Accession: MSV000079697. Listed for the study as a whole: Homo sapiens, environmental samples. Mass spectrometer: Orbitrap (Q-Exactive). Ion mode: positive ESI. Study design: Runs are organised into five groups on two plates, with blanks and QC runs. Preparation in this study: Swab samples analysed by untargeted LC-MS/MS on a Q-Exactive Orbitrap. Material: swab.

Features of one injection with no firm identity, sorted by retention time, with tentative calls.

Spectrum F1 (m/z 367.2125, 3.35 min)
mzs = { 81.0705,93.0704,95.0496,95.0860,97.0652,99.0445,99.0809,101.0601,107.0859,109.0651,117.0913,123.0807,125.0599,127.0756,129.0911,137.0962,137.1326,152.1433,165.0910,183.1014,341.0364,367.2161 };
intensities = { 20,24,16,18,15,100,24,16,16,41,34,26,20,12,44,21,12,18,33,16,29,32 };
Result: Best ion formula, uncertain: C20H31O6+. A better scan would help confirm this.
Assigned peaks: 367.2161 = C20H31O6+ (precursor); 183.1014 = C10H15O3+; 165.0910 = C10H13O2+; 137.1326 = C10H17+; 137.0962 = C9H13O+; 129.0911 = C7H13O2+; 127.0756 = C7H11O2+; 125.0599 = C7H9O2+; 123.0807 = C8H11O+; 117.0913 = C6H13O2+; 109.0651 = C7H9O+; 107.0859 = C8H11+; 101.0601 = C5H9O2+; 99.0809 = C6H11O+; 99.0445 = C5H7O2+; 97.0652 = C6H9O+; 95.0860 = C7H11+; 95.0496 = C6H7O+; 93.0704 = C7H9+; 81.0705 = C6H9+

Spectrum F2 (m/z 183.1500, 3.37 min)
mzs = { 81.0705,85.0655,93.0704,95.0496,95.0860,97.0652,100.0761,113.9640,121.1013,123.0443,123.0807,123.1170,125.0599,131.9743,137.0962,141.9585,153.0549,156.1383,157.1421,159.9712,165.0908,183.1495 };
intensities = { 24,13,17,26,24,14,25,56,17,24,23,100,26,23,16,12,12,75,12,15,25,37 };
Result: Best ion formula, uncertain: C10H19N2O+. A better scan would help confirm this.
Assigned peaks: 183.1495 = C10H19N2O+ (precursor); 156.1383 = C9H18NO+; 137.0962 = C9H13O+; 123.1170 = C9H15+; 123.0807 = C8H11O+; 121.1013 = C9H13+; 100.0761 = C5H10NO+; 97.0652 = C6H9O+; 95.0860 = C7H11+; 95.0496 = C6H7O+; 93.0704 = C7H9+; 85.0655 = C5H9O+; 81.0705 = C6H9+

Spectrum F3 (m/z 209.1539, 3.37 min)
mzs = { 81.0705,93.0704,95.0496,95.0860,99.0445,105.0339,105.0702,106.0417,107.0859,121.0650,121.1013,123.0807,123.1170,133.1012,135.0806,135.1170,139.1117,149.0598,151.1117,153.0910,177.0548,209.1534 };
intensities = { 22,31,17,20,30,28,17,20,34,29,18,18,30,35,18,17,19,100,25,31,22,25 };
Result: Likely formula C13H20O2 ([M+H]+, ion C13H21O2+).
Assigned peaks: 209.1534 = C13H21O2+ (precursor); 153.0910 = C9H13O2+; 151.1117 = C10H15O+; 139.1117 = C9H15O+; 135.1170 = C10H15+; 135.0806 = C9H11O+; 123.1170 = C9H15+; 123.0807 = C8H11O+; 121.1013 = C9H13+; 121.0650 = C8H9O+; 107.0859 = C8H11+; 106.0417 = C7H6O+•; 105.0702 = C8H9+; 105.0339 = C7H5O+; 99.0445 = C5H7O2+; 95.0860 = C7H11+; 95.0496 = C6H7O+; 93.0704 = C7H9+; 81.0705 = C6H9+
Candidates for C13H20O2 [M+H]+, with the chance of each: CC(=O)C=CC12OC1(C)CCCC2(C)C, p=0.09; CC1=CC(=O)CC(C)(C)C1C=CC(C)O, p=0.06; none of these, p=0.85

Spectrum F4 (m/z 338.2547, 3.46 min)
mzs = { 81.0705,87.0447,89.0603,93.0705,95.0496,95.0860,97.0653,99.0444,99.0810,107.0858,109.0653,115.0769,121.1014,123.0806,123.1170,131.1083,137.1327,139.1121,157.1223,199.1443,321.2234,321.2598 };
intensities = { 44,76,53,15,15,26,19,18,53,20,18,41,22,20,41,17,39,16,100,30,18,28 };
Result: By mass alone: 137.1327 C10H17+, 123.1170 C9H15+, 123.0806 C8H11O+, 121.1014 C9H13+, 109.0653 C7H9O+, 107.0858 C8H11+, 99.0810 C6H11O+, 99.0444 C5H7O2+, 97.0653 C6H9O+, 95.0860 C7H11+, 95.0496 C6H7O+, 93.0705 C7H9+, 89.0603 C4H9O2+, 87.0447 C4H7O2+, 81.0705 C6H9+. Commonly read as 89.0603 (polyethylene glycol unit), though other structures fit. No confident formula. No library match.

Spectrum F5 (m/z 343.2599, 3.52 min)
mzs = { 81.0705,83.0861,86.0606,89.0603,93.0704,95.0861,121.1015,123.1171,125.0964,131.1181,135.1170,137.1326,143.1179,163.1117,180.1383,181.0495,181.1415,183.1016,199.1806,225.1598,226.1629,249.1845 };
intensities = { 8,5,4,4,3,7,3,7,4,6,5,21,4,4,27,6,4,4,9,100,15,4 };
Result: By mass alone: 137.1326 C10H17+, 135.1170 C10H15+, 131.1181 C6H15N2O+, 123.1171 C9H15+, 95.0861 C7H11+, 83.0861 C6H11+, 81.0705 C6H9+. Ranked ion formulas (unconfirmed): C18H35N2O4+ 0.31. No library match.

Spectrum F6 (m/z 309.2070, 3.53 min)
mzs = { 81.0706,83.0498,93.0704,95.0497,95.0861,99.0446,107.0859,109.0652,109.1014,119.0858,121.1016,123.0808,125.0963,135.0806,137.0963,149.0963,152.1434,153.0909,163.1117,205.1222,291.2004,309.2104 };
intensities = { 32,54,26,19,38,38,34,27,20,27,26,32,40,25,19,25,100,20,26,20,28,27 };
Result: Composition C18H29O4+; not identified further. A better scan would help confirm this.
Assigned peaks: 205.1222 = C13H17O2+; 163.1117 = C11H15O+; 153.0909 = C9H13O2+; 149.0963 = C10H13O+; 137.0963 = C9H13O+; 135.0806 = C9H11O+; 125.0963 = C8H13O+; 123.0808 = C8H11O+; 121.1016 = C9H13+; 119.0858 = C9H11+; 109.1014 = C8H13+; 109.0652 = C7H9O+; 107.0859 = C8H11+; 99.0446 = C5H7O2+; 95.0861 = C7H11+; 95.0497 = C6H7O+; 93.0704 = C7H9+; 83.0498 = C5H7O+; 81.0706 = C6H9+

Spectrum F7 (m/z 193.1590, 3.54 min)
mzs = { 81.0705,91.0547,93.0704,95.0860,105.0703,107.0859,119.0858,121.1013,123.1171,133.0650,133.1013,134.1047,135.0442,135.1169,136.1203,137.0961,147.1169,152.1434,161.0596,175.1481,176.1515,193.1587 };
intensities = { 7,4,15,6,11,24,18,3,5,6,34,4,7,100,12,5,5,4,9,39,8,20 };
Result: Likely formula C13H20O ([M+H]+, ion C13H21O+).
Assigned peaks: 193.1587 = C13H21O+ (precursor); 175.1481 = C13H19+; 147.1169 = C11H15+; 137.0961 = C9H13O+; 135.1169 = C10H15+; 123.1171 = C9H15+; 119.0858 = C9H11+; 107.0859 = C8H11+; 105.0703 = C8H9+; 95.0860 = C7H11+; 93.0704 = C7H9+; 91.0547 = C7H7+; 81.0705 = C6H9+
Candidates for C13H20O [M+H]+, with the chance of each: Ionone, CC(=O)C=CC1C(C)=CCCC1(C)C, p=0.05; 1-(3-methyl-6-prop-1-en-2-ylcyclohex-2-en-1-yl)propan-2-one, C=C(C)C1CCC(C)=CC1CC(C)=O, p=0.05; pseudoionone, CC(=O)C=CC=C(C)CCC=C(C)C, p=0.04; none of these, p=0.86

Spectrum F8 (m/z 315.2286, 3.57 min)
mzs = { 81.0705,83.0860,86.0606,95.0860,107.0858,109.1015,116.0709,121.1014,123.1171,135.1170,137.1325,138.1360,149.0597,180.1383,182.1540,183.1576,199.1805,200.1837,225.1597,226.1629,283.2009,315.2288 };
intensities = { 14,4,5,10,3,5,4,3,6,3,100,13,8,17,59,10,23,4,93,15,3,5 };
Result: By mass alone: 137.1325 C10H17+, 123.1171 C9H15+, 95.0860 C7H11+, 81.0705 C6H9+. Ranked ion formulas (unconfirmed): C16H31N2O4+ 0.26. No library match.

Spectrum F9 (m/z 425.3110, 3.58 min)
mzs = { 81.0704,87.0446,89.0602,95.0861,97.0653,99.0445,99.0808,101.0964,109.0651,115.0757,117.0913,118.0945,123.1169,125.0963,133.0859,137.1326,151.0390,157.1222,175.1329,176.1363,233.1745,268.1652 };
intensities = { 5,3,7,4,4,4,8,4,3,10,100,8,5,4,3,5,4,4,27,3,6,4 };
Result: [M+H]+ of C21H44O8; probably PPG (7), CC(O)COC(C)COC(C)COC(C)COC(C)COC(C)COC(C)CO or a near isomer. Class: Organooxygen compounds.
Assigned peaks: 233.1745 = C12H25O4+; 175.1329 = C9H19O3+; 157.1222 = C9H17O2+; 137.1326 = C10H17+; 123.1169 = C9H15+; 117.0913 = C6H13O2+; 115.0757 = C6H11O2+; 101.0964 = C6H13O+; 99.0808 = C6H11O+; 89.0602 = C4H9O2+; 81.0704 = C6H9+
Candidates for C21H44O8 [M+H]+, with the chance of each: PPG (7), CC(O)COC(C)COC(C)COC(C)COC(C)COC(C)COC(C)CO, p=0.34; OCCCOCCCOCCCOCCCOCCCOCCCOCCCO, p=0.05; CC(O)COCC(C)OCC(C)OCC(C)OCC(C)OCC(C)OCC(C)O, p=0.04; none of these, p=0.57

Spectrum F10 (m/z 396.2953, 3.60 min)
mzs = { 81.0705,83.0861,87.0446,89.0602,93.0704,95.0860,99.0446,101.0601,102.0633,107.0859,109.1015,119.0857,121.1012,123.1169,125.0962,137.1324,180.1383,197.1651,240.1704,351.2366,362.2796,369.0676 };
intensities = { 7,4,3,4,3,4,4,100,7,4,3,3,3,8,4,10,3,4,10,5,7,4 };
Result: Likely formula C19H38O7 ([M+NH4]+, ion C19H42NO7+).
Assigned peaks: 137.1324 = C10H17+; 125.0962 = C8H13O+; 123.1169 = C9H15+; 107.0859 = C8H11+; 101.0601 = C5H9O2+; 99.0446 = C5H7O2+; 95.0860 = C7H11+; 81.0705 = C6H9+

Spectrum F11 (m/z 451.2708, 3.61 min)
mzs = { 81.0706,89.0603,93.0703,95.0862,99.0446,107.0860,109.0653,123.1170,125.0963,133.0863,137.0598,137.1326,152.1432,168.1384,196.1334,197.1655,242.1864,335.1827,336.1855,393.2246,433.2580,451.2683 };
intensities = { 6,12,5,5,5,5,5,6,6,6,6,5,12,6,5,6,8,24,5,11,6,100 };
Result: By mass alone: 168.1384 C10H18NO+, 152.1432 C10H18N+, 137.1326 C10H17+, 125.0963 C8H13O+, 123.1170 C9H15+, 109.0653 C7H9O+, 107.0860 C8H11+, 99.0446 C5H7O2+, 95.0862 C7H11+, 93.0703 C7H9+, 89.0603 C4H9O2+, 81.0706 C6H9+. Commonly read as 89.0603 (polyethylene glycol unit), though other structures fit. No confident formula. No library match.

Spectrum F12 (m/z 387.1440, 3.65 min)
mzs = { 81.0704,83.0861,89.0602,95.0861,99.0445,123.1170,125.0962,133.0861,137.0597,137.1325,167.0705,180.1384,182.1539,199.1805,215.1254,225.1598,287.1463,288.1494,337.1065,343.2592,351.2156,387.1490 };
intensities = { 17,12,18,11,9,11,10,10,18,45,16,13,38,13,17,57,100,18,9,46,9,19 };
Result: Composition C21H23O7+; not identified further. A better scan would help confirm this. Some main peaks are unassigned, so the spectrum may be mixed.

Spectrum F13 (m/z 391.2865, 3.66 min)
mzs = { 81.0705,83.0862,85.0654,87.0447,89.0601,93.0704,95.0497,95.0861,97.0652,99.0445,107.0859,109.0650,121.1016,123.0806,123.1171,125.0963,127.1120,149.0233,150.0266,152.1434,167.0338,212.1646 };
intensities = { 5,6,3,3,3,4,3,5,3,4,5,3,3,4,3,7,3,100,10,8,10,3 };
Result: By mass alone: 152.1434 C10H18N+, 125.0963 C8H13O+, 83.0862 C6H11+. No confident formula. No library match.

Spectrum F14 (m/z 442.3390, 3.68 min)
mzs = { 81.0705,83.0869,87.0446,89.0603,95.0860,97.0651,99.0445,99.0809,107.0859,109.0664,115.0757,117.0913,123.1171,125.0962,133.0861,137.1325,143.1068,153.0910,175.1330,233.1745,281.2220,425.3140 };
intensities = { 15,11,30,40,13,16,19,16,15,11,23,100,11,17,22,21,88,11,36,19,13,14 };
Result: [M+NH4]+ of C21H44O8; probably PPG (7), CC(O)COC(C)COC(C)COC(C)COC(C)COC(C)COC(C)CO or a near isomer. Class: Organooxygen compounds.
Assigned peaks: 233.1745 = C12H25O4+; 175.1330 = C9H19O3+; 153.0910 = C9H13O2+; 143.1068 = C8H15O2+; 137.1325 = C10H17+; 125.0962 = C8H13O+; 123.1171 = C9H15+; 117.0913 = C6H13O2+; 115.0757 = C6H11O2+; 107.0859 = C8H11+; 99.0809 = C6H11O+; 99.0445 = C5H7O2+; 97.0651 = C6H9O+; 95.0860 = C7H11+; 89.0603 = C4H9O2+; 87.0446 = C4H7O2+; 81.0705 = C6H9+
Candidates for C21H44O8 [M+NH4]+, with the chance of each: PPG (7), CC(O)COC(C)COC(C)COC(C)COC(C)COC(C)COC(C)CO, p=0.42; OCCCOCCCOCCCOCCCOCCCOCCCOCCCO, p=0.10; CC(O)COCC(C)OCC(C)OCC(C)OCC(C)OCC(C)OCC(C)O, p=0.07; none of these, p=0.41

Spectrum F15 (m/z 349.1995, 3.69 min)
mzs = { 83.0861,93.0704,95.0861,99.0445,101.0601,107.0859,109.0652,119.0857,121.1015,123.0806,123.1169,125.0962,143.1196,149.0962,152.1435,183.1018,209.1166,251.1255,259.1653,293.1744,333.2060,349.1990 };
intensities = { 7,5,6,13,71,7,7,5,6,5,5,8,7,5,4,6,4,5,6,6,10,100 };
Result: By mass alone: 152.1435 C10H18N+, 149.0962 C10H13O+, 125.0962 C8H13O+, 123.1169 C9H15+, 123.0806 C8H11O+, 121.1015 C9H13+, 119.0857 C9H11+, 109.0652 C7H9O+, 107.0859 C8H11+, 101.0601 C5H9O2+, 99.0445 C5H7O2+, 95.0861 C7H11+, 93.0704 C7H9+, 83.0861 C6H11+. Ranked ion formulas (unconfirmed): C20H29O5+ 0.18. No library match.
